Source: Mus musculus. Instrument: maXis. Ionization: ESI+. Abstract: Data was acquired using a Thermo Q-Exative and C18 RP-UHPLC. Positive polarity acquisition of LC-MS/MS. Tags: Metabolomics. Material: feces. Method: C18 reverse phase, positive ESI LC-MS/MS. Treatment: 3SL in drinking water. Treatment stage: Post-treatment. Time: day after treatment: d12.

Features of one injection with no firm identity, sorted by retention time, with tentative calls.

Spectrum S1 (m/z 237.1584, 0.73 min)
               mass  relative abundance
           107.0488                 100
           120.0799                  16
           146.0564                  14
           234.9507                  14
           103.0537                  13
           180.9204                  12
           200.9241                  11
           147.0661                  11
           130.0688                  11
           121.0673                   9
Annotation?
C13H21N2O2+; most likely C13H20N2O2 as [M+H]+. No structure assigned. This scan alone may not settle the call.
Candidates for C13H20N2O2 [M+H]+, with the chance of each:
N-(4-aminobutyl)-3-(4-hydroxyphenyl)propanimidic acid, NCCCCNC(=O)CCc1ccc(O)cc1 (18%)
none of these (82%)
Peaks:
120.0799 C8H10N+ loss of C5H11NO2
107.0488 C7H7O+ loss of C6H14N2O
103.0537 C8H7+ loss of C5H14N2O2

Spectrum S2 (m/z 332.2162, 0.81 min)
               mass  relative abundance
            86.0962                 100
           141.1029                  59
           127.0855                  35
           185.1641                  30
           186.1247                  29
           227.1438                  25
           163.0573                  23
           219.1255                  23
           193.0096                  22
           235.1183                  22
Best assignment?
Tentative composition C15H30N3O5+. This scan alone may not settle the call.
Peaks:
185.1641 C10H21N2O+ loss of C5H9NO4
141.1029 C7H13N2O+ loss of C8H17NO4
127.0855 C6H11N2O+
86.0962 C5H12N+

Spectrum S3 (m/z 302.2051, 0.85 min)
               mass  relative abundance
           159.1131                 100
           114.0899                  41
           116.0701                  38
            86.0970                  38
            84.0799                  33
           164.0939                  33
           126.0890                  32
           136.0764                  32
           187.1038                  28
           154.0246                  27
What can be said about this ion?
Low-mass fragments fit 116.0701 C5H10NO2+, 86.0970 C5H12N+, 84.0799 C5H10N+. No formula scored well. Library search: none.

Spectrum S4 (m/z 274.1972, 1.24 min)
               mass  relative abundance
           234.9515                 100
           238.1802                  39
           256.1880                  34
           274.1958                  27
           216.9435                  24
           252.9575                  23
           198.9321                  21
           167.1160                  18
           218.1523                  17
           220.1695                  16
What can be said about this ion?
No formula scored well. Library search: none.

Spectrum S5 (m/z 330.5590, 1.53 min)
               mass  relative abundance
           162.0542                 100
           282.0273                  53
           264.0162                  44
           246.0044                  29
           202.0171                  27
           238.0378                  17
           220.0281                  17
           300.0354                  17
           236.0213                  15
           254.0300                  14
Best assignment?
No formula scored well. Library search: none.

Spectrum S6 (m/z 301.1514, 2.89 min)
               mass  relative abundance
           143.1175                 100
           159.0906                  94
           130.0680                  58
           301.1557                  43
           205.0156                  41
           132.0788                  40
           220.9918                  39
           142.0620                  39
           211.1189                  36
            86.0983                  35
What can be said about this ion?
Tentative composition C15H22N2NaO3+. Another ion of the same compound would help confirm this.

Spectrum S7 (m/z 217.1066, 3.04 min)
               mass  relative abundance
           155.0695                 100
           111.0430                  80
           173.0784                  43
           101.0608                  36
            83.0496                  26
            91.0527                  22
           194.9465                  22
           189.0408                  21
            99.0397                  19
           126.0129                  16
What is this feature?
Tentative composition C9H14N4NaO+.

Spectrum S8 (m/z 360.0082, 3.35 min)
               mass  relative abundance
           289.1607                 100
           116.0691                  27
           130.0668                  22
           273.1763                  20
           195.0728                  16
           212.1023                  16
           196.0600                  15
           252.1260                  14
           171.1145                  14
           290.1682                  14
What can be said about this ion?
Low-mass fragments fit 116.0691 C5H10NO2+. No formula scored well. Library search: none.
